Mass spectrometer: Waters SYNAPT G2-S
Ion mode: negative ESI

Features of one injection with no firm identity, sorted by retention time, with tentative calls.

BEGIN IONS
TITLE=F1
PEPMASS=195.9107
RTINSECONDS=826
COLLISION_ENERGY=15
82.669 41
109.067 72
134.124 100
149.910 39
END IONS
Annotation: Reads as inorganic or metal-containing ion. A better scan would help confirm this. Confidence 0.78.

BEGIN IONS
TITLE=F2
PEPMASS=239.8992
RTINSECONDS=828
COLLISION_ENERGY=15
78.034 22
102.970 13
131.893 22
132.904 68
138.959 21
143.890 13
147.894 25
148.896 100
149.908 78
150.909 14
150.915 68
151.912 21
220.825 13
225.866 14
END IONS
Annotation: Reads as inorganic or metal-containing ion. A better scan would help confirm this. Confidence 0.78.

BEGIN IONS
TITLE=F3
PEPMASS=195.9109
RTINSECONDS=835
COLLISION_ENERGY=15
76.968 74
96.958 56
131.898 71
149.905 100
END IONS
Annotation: Reads as inorganic or metal-containing ion. Confidence 0.80.
